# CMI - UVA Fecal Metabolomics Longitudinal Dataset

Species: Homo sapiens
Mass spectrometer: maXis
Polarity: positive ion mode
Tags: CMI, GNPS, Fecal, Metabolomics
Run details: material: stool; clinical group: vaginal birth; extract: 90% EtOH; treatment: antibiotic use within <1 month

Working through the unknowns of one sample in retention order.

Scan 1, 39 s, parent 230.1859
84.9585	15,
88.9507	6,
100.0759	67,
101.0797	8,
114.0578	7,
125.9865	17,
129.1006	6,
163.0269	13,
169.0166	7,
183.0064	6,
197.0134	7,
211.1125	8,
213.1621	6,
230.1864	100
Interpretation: By mass alone: 100.0759 C5H10NO+. Tentative formulas, best first: C11H24N3O2+, score 0.24.

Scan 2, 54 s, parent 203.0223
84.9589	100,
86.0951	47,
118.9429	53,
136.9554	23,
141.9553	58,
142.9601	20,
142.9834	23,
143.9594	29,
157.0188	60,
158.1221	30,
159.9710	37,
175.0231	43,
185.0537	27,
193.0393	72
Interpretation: Not annotated.

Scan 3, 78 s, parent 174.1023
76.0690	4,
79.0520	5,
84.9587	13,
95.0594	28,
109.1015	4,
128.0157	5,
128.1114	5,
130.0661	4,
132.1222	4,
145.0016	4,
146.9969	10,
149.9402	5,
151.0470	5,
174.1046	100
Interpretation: By mass alone: 109.1015 C8H13+.

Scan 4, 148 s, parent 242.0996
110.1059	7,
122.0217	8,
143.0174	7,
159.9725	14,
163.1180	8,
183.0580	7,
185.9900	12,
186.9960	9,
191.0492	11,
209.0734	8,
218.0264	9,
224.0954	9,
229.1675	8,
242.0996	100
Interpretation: The ion is C9H17NNaO5+. Another ion of the same compound would help confirm this.

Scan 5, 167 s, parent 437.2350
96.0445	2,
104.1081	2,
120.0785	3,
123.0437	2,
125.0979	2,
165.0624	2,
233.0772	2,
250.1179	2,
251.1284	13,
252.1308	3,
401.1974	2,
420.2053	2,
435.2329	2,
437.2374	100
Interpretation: By mass alone: 123.0437 C7H7O2+, 96.0445 C5H6NO+.

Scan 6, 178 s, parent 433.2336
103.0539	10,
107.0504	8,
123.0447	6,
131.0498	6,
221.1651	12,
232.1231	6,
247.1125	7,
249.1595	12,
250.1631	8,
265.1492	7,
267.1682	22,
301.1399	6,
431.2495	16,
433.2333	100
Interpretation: By mass alone: 103.0539 C8H7+.

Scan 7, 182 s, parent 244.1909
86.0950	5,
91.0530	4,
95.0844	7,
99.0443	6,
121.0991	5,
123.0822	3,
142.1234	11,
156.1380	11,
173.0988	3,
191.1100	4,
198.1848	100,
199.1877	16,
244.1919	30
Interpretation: C13H26NO3+; most likely C13H25NO3 as [M+H]+. No structure assigned. This scan alone may not settle the call.
Annotated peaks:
  99.0443: C5H7O2+
  142.1234: C8H16NO+
  156.1380: C9H18NO+
  198.1848: C12H24NO+
  244.1919: C13H26NO3+ (precursor)

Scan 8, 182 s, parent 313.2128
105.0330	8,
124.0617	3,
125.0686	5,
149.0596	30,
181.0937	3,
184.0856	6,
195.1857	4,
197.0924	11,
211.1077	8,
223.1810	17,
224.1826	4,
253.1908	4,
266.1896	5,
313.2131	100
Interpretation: Ion formula probably C16H29N2O4+.
Annotated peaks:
  105.0330: C7H5O+
  149.0596: C9H9O2+
  195.1857: C12H23N2+
  197.0924: C9H13N2O3+
  211.1077: C10H15N2O3+
  223.1810: C13H23N2O+
  253.1908: C14H25N2O2+
  313.2131: C16H29N2O4+ (precursor)

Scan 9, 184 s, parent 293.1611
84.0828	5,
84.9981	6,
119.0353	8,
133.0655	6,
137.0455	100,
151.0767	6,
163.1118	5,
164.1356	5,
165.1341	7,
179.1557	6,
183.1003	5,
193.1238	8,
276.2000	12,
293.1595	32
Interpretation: By mass alone: 137.0455 C5H5N4O+, 119.0353 C5H3N4+. Tentative formulas, best first: C14H21N4O3+, score 0.11.

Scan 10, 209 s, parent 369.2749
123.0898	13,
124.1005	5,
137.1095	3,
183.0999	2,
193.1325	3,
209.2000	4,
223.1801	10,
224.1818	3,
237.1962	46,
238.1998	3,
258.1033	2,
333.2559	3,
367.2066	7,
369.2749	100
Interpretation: Tentative formulas, best first: C20H37N2O4+, score 0.13.

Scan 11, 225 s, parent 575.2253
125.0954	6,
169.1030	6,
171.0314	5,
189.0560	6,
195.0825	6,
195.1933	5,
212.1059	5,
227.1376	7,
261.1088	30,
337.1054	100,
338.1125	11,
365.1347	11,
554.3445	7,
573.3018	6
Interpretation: C31H36NaO9+; most likely C31H36O9 as [M+Na]+. No structure assigned. This scan alone may not settle the call.
Annotated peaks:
  125.0954: C8H13O+
  261.1088: C13H18NaO4+
  337.1054: C18H18NaO5+
  338.1125: C18H19NaO5+•
  365.1347: C20H22NaO5+

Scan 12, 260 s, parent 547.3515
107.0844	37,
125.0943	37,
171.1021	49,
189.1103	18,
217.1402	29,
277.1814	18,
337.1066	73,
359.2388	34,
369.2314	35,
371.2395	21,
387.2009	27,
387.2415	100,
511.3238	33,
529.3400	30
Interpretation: Neutral losses: H2O to 529.3400.

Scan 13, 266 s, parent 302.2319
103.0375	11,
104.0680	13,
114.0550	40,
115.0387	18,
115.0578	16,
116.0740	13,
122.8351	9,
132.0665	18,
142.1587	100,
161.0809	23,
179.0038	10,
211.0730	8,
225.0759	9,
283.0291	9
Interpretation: Ion formula probably C16H32NO4+. This scan alone may not settle the call.
Annotated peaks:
  114.0550: C5H8NO2+
  115.0387: C5H7O3+
  142.1587: C9H20N+
  161.0809: C7H13O4+

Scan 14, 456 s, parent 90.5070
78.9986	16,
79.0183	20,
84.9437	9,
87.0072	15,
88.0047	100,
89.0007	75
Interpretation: No confident match or formula.

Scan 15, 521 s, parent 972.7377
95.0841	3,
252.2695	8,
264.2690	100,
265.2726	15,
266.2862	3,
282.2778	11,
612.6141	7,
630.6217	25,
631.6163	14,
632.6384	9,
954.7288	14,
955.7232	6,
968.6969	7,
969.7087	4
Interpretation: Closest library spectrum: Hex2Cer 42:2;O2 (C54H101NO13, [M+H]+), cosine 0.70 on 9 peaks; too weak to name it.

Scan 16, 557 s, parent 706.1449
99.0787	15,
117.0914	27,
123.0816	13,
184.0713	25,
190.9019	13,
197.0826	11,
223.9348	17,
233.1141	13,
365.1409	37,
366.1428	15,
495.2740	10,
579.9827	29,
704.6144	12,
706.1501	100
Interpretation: By mass alone: 117.0914 C6H13O2+.
